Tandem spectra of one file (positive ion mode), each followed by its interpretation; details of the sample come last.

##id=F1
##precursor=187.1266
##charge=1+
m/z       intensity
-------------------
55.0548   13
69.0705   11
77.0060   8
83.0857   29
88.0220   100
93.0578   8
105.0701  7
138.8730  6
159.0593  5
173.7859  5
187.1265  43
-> [M+H]+ of C9H18N2S, probably 3-cyclohexyl-1,1-dimethylthiourea, CN(C)C(=S)NC1CCCCC1. Confidence 0.75. Retention time: 0.0 min.
Assigned peaks: 55.0548: C4H7+; 69.0705: C5H9+; 83.0857: C6H11+; 88.0220: C3H6NS+ (loss of C6H13N); 187.1265: C9H19N2S+ precursor
Possible structures for C9H18N2S [M+H]+ (probability): 3-cyclohexyl-1,1-dimethylthiourea, CN(C)C(=S)NC1CCCCC1: 75%; none of these: 25%

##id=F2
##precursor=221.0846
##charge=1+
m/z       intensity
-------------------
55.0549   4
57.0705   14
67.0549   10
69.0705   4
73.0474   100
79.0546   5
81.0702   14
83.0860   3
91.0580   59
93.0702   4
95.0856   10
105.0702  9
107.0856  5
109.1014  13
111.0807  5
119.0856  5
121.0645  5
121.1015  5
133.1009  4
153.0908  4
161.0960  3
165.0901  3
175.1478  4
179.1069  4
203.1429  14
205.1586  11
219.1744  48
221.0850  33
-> Small ions: 109.1014 C8H13+, 105.0702 C8H9+, 95.0856 C7H11+, 81.0702 C6H9+, 67.0549 C5H7+, 57.0705 C4H9+. Retention time: 0.1 min.

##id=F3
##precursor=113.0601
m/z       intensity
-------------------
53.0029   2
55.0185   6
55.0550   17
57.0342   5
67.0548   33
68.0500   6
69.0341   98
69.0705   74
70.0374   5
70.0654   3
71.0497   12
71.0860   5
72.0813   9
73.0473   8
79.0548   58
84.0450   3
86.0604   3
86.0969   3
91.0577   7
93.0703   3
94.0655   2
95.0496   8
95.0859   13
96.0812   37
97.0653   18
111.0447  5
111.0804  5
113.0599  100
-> Tentative composition C6H9O2+. Confidence 0.89. Retention time: 0.1 min.
Assigned peaks: 55.0185: C3H3O+ (loss of C3H6O); 55.0550: C4H7+ (loss of C2H2O2); 57.0342: C3H5O+ (loss of C3H4O); 67.0548: C5H7+ (loss of CH2O2); 69.0341: C4H5O+ (loss of C2H4O); 69.0705: C5H9+ (loss of CO2); 71.0497: C4H7O+ (loss of C2H2O); 95.0496: C6H7O+ (loss of H2O); 113.0599: C6H9O2+ precursor

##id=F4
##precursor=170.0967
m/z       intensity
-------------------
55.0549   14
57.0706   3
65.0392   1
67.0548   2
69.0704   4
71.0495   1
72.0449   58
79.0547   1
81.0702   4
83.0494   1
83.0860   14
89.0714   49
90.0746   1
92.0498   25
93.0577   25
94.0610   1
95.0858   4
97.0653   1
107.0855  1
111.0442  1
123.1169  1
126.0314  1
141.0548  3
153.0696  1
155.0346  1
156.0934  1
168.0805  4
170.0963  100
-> The ion is C12H12N+. Retention time: 0.1 min.

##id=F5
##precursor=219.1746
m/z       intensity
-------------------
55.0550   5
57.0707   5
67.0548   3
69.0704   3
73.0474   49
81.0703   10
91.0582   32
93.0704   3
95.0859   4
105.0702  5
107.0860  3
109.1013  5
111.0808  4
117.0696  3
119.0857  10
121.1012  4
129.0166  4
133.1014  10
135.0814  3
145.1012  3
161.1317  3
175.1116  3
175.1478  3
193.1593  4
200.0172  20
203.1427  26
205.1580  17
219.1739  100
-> The ion is C15H23O+. Retention time: 0.1 min.

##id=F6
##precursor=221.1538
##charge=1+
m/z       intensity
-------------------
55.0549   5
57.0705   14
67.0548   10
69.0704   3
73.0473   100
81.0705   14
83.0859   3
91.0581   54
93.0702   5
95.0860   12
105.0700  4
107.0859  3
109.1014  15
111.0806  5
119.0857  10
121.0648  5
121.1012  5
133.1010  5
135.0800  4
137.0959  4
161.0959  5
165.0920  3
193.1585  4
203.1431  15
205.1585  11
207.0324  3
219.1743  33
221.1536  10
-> The ion is C14H21O2+. Some main peaks are unassigned, so the spectrum may be mixed. Retention time: 0.1 min.

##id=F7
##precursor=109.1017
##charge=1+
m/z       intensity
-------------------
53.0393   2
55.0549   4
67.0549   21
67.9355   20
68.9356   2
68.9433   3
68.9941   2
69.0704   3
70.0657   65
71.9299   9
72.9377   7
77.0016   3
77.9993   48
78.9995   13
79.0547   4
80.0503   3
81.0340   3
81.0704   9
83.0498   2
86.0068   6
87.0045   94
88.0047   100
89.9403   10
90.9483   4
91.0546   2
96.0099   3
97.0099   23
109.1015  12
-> Precursor loses C3H6 to 67.0549. Small ions: 81.0704 C6H9+, 67.0549 C5H7+. Retention time: 0.2 min.

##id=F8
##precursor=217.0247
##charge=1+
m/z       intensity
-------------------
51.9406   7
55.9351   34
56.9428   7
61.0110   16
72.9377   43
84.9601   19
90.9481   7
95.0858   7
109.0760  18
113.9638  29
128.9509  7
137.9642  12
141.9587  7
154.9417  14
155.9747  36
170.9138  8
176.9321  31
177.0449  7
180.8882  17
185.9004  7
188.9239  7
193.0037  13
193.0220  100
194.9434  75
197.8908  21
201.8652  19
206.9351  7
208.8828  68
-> Reads as inorganic or metal-containing ion. Confidence 0.65. Retention time: 0.2 min.

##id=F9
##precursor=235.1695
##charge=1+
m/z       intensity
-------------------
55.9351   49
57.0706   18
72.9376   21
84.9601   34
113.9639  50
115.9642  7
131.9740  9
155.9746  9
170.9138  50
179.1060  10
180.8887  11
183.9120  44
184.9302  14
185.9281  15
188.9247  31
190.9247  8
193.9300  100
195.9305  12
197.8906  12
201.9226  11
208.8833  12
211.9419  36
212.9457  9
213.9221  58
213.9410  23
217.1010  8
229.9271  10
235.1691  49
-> Likely formula C15H22O2 ([M+H]+, ion C15H23O2+). Some main peaks are unassigned, so the spectrum may be mixed. Retention time: 0.2 min.

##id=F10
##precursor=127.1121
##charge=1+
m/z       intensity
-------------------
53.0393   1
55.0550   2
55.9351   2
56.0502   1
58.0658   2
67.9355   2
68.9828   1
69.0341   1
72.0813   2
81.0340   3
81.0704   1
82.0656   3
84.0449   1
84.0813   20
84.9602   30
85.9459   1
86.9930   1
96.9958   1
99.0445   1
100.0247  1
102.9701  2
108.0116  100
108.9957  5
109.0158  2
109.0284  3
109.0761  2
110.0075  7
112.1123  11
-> Small ions: 84.0813 C5H10N+. Retention time: 0.2 min.

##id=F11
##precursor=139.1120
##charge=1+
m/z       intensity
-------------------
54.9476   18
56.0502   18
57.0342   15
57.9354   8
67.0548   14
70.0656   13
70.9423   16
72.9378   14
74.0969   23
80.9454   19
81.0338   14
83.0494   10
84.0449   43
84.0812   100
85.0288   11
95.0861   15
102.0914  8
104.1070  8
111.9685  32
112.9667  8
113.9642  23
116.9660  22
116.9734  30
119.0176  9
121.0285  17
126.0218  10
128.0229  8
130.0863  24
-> Precursor loses C4H8 to 83.0494. Small ions: 95.0861 C7H11+, 84.0812 C5H10N+, 83.0494 C5H7O+, 81.0338 C5H5O+, 70.0656 C4H8N+, 67.0548 C5H7+, 57.0342 C3H5O+. Retention time: 0.2 min.

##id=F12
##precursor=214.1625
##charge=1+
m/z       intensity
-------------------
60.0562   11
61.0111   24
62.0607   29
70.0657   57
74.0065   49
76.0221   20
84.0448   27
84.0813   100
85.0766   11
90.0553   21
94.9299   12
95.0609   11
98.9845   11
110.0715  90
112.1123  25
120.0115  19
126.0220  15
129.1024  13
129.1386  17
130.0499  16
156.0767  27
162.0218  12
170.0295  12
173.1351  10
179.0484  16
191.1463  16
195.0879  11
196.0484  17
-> Tentative composition C12H24NS+. This scan alone may not settle the call. Some main peaks are unassigned, so the spectrum may be mixed. Retention time: 0.2 min.

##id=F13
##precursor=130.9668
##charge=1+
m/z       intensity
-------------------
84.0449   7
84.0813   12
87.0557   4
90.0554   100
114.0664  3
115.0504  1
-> Probably not a sample metabolite as such: iron adduct ion, FeC2H5NO2+. This scan alone may not settle the call. Confidence 0.95. Retention time: 0.2 min.

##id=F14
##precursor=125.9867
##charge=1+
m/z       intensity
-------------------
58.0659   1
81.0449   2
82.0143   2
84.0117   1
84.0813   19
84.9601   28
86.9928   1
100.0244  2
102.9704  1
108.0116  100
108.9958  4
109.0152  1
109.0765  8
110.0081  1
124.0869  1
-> Unknown. Retention time: 0.2 min.

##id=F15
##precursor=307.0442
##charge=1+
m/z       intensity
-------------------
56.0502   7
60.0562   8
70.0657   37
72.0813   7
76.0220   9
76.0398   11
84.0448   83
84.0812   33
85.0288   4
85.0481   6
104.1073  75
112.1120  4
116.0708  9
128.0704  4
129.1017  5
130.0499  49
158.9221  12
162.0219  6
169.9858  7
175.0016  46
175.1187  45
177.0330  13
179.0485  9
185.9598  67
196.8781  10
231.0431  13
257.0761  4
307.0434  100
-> Precursor loses C5H8O4 to 175.0016. Small ions: 130.0499 C5H8NO3+, 116.0708 C5H10NO2+, 104.1073 C5H14NO+, 84.0812 C5H10N+, 84.0448 C4H6NO+, 76.0398 C2H6NO2+, 72.0813 C4H10N+, 70.0657 C4H8N+, 56.0502 C3H6N+. Retention time: 0.3 min.

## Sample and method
Mass spectrometer: Q Exactive Plus
Run type: pooled QC
Method: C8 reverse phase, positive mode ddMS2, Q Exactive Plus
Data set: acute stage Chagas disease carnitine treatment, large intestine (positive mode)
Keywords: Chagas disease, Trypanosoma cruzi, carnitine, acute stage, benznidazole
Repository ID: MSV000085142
